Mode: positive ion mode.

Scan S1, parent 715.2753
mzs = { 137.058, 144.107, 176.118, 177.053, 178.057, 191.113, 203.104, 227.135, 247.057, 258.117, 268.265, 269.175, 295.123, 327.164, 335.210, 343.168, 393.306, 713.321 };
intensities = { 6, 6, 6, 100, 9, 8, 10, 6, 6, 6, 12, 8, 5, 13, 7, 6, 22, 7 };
label = ["", "", "", "C10H9O3+", "", "", "", "", "", "", "", "C15H25O4+", "", "C13H27O9+", "", "C24H23O2+", "", ""]
Result: Ion C40H43O12+, likely [M+H]+ of C40H42O12; structure open. Eluted at 5.3 min.
Chance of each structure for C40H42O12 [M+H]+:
44% COc1cc(C=CC(=O)OCC(Cc2ccc(O)c(OC)c2)C(COC(=O)C=Cc2ccc(O)c(OC)c2)Cc2ccc(O)c(OC)c2)ccc1O
12% COc1ccc(C=CC(=O)OCC(Cc2ccc(O)c(OC)c2)C(COC(=O)C=Cc2ccc(O)c(OC)c2)Cc2ccc(O)c(OC)c2)cc1O
44% something else

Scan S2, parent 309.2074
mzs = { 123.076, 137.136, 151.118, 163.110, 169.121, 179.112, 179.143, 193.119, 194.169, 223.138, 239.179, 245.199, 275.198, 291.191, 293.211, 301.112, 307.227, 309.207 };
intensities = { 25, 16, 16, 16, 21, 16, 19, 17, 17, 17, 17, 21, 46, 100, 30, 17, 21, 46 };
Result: Tentative composition C18H29O4+. A better scan would help confirm this. Much of the strong signal is not assigned to this ion. Eluted at 5.3 min.

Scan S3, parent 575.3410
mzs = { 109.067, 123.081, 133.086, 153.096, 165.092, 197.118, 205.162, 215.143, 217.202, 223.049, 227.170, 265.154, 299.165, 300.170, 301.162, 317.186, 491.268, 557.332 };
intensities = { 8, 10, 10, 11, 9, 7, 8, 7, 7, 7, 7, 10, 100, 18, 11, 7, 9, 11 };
label = ["", "C8H11O+", "C6H13O3+", "", "C10H13O2+", "C11H17O3+", "", "C15H19O+", "", "", "", "", "C19H23O3+", "", "C15H25O6+", "", "", "C29H49O10+"]
Result: Tentative composition C29H51O11+. A better scan would help confirm this. Eluted at 5.3 min.

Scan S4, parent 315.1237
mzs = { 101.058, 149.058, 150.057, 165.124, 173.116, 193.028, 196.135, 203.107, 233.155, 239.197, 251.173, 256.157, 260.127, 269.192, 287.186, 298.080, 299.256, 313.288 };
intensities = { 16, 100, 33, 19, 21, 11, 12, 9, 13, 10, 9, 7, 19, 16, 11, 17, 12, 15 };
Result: Tentative composition C18H19O5+. A better scan would help confirm this. Much of the strong signal is not assigned to this ion. Eluted at 5.4 min.

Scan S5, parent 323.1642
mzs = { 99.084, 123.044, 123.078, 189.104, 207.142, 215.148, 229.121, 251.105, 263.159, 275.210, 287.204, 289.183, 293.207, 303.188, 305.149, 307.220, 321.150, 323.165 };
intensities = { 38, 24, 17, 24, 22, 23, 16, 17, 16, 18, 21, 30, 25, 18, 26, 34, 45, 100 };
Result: Tentative composition C16H28NaO3S+. This ion alone may not settle the call. Eluted at 5.3 min.

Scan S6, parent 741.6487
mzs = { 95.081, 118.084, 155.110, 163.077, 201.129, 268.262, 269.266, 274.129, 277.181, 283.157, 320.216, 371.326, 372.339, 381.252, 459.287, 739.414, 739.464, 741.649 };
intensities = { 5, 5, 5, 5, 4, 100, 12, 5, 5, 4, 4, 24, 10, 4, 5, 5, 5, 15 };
label = ["", "", "", "", "C14H17O+", "", "", "C12H20NO6+", "", "", "C14H30N3O5+", "C21H43N2O3+", "C24H42N3+", "", "", "", "", "C42H85N4O6+ (precursor)"]
Result: Tentative composition C42H85N4O6+. A better scan would help confirm this. Eluted at 5.3 min.
Chance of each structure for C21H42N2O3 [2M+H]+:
30% Myristamidopropyl betaine, CCCCCCCCCCCCCC(=O)NCCC[N+](C)(C)CC(=O)[O-]
70% something else

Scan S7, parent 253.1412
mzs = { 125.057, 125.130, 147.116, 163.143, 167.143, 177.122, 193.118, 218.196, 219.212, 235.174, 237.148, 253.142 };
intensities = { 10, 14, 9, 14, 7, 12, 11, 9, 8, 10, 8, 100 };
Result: Tentative composition C12H22NaO4+. A better scan would help confirm this. Eluted at 5.3 min.

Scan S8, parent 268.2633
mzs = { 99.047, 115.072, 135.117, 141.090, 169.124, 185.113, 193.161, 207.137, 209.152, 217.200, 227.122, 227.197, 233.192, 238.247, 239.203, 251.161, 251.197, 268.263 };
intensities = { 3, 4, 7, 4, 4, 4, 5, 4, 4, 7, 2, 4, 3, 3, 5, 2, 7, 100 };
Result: Tentative composition C17H34NO+. A better scan would help confirm this. Eluted at 5.3 min.

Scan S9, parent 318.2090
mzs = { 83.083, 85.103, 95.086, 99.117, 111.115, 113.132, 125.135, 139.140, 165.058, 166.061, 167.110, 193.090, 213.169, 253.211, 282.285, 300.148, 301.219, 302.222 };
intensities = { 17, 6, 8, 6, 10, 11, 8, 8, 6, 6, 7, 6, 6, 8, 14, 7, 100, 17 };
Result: Tentative composition C16H32NO3S+. A better scan would help confirm this. Much of the strong signal is not assigned to this ion. Eluted at 5.4 min.

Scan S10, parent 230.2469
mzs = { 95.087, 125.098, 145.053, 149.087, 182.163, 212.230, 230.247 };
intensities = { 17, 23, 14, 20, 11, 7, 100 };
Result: Tentative composition C14H32NO+. Eluted at 5.2 min.

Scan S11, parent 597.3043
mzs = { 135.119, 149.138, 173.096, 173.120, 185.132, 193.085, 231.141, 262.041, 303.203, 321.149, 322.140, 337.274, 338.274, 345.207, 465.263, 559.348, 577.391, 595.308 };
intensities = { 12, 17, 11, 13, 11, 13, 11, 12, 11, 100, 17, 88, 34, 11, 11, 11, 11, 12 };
label = ["", "", "C12H13O+", "", "C14H17+", "C11H13O3+", "", "", "", "C21H21O3+", "", "C21H37O3+", "", "", "C22H42O8P+", "", "", ""]
Result: Tentatively the lipid LPI 18:2 (C27H49O12P, [M+H]+). A better scan would help confirm this. Eluted at 5.3 min.

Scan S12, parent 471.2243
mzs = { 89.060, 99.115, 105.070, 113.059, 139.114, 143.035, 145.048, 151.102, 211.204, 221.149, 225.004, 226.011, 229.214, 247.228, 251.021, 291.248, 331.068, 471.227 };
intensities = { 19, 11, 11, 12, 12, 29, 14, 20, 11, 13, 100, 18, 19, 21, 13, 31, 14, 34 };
label = ["C4H9O2+", "", "C8H9+", "C6H9O2+", "", "", "", "", "", "", "", "", "", "C14H31O3+", "C8H11O7S+", "", "C10H19O10S+", "C20H39O10S+ (precursor)"]
Result: Ion C20H39O10S+, likely [M+H]+ of C20H38O10S; structure open. A better scan would help confirm this. Eluted at 5.2 min.
Chance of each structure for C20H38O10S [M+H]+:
6% CCCCCCCCCCOCCOCCOCCOC(=O)CC(C(=O)O)S(=O)(=O)O (in silico)
4% CCCCCCCCCCOCCOCCOCCOC(=O)C(CC(=O)O)S(=O)(=O)O (in silico)
90% something else

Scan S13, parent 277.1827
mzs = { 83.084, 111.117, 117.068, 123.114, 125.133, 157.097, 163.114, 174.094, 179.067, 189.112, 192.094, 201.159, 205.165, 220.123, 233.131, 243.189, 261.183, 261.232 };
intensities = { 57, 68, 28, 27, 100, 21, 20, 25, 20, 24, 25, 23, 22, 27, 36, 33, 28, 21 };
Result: Tentative composition C14H29O3S+. Much of the strong signal is not assigned to this ion. Eluted at 5.4 min.

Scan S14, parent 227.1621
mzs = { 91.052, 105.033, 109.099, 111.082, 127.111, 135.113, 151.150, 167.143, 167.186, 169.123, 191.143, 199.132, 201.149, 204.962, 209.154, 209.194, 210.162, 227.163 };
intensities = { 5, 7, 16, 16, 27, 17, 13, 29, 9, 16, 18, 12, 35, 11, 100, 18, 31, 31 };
label = ["", "C7H5O+", "", "", "C8H15O+", "", "", "C11H19O+", "", "C10H17O2+", "C13H19O+", "C11H19O3+", "C11H21O3+", "", "C13H21O2+", "", "", "C13H23O3+ (precursor)"]
Result: Tentative composition C13H23O3+. A better scan would help confirm this. Eluted at 5.4 min.
Chance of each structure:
9% 6-(1-hydroxybutyl)-2,2,6-trimethyloxane-3-carboxylic acid, CCCC(O)C1(C)CCC(C(=O)O)C(C)(C)O1 as [M+H-H2O]+
5% CC1CCC2(O)C(C)(C)CC(=O)CC2(C)O1 as [M+H]+
86% something else

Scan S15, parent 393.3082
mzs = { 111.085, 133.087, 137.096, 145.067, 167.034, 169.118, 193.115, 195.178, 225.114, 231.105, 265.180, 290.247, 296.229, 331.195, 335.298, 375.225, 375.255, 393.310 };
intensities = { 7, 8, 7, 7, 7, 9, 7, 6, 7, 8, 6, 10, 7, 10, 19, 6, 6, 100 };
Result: Tentative composition C21H42N2NaO3+. A better scan would help confirm this. Eluted at 5.3 min.

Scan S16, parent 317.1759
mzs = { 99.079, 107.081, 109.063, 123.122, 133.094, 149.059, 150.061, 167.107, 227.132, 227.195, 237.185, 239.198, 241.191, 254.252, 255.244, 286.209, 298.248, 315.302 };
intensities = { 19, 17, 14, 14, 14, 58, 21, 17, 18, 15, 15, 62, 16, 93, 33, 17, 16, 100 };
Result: Small ions: 107.081 C3H11N2O2+. Eluted at 5.2 min.

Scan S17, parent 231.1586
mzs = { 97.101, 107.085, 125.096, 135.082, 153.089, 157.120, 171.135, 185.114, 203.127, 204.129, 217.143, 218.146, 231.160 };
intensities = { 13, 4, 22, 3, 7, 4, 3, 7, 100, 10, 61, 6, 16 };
label = ["C7H13+", "C8H11+", "C8H13O+", "", "", "", "", "", "C10H19O4+", "", "C11H21O4+", "", "C12H23O4+ (precursor)"]
Result: Tentatively 9-O-ethyl 1-O-methyl nonanedioate, CCOC(=O)CCCCCCCC(=O)OC (C12H22O4, [M+H]+). Class: Fatty Acyls. Eluted at 5.3 min.
Chance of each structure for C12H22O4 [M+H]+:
64% 9-O-ethyl 1-O-methyl nonanedioate, CCOC(=O)CCCCCCCC(=O)OC
36% something else

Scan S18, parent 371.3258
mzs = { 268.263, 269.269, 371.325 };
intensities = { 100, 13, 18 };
label = ["C17H34NO+", "", "C21H43N2O3+ (precursor)"]
Result: Tentative composition C21H43N2O3+. Eluted at 5.3 min.

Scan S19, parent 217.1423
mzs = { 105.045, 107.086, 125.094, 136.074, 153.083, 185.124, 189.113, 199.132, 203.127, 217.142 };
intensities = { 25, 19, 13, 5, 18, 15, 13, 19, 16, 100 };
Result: Ion formula C11H21O4+; adduct and structure open. A better scan would help confirm this. Eluted at 5.3 min.

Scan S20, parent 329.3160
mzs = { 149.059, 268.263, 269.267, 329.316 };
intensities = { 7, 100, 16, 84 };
label = ["", "C17H34NO+", "", "C19H41N2O2+ (precursor)"]
Result: [M+H]+ of C19H40N2O2; probably N,N-dimethyl-3-(tetradecanoylamino)propan-1-amine oxide, CCCCCCCCCCCCCC(=O)NCCC[N+](C)(C)[O-] or a near isomer. Eluted at 5.4 min.
Chance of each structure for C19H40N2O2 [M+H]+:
74% N,N-dimethyl-3-(tetradecanoylamino)propan-1-amine oxide, CCCCCCCCCCCCCC(=O)NCCC[N+](C)(C)[O-]
26% something else

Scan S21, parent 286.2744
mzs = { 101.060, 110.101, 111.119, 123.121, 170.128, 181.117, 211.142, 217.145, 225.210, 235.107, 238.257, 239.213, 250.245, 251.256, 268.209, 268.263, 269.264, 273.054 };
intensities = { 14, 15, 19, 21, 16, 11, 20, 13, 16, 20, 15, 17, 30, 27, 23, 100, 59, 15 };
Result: Ion C17H36NO2+, likely [M+H]+ of C17H35NO2; structure open. Much of the strong signal is not assigned to this ion. Eluted at 5.3 min.

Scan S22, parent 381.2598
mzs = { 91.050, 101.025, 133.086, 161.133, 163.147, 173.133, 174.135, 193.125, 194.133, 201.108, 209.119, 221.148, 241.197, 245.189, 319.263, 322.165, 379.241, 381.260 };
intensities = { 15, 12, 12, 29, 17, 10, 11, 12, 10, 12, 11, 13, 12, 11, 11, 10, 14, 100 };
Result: Tentative composition C22H37O5+. A better scan would help confirm this. Eluted at 5.2 min.

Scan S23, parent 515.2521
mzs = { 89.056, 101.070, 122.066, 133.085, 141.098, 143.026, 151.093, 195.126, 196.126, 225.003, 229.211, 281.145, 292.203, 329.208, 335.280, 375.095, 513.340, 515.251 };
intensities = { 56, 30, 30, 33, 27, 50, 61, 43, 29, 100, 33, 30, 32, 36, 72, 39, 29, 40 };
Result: Tentative composition C22H43O11S+. A better scan would help confirm this. Eluted at 5.2 min.

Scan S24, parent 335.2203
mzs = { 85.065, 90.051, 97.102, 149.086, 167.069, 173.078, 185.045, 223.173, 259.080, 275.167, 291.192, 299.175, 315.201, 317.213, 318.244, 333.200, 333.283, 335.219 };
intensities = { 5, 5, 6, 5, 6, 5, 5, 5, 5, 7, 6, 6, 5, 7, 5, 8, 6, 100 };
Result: Ion formula C20H31O4+; adduct and structure open. A better scan would help confirm this. Eluted at 5.4 min.

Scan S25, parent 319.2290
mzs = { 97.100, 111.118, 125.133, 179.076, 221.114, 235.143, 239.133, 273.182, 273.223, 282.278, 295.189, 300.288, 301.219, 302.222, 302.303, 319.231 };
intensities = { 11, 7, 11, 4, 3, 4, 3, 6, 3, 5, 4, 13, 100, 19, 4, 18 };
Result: Tentative composition C20H31O3+. A better scan would help confirm this. Eluted at 5.4 min.

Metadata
Species: Homo sapiens
Mass spectrometer: maXis
Preparation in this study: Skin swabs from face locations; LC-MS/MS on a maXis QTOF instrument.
Run details: time: day 1, 8 hours after first use; material: facial skin swab; treatment: Colgate facial cleanser
Dataset: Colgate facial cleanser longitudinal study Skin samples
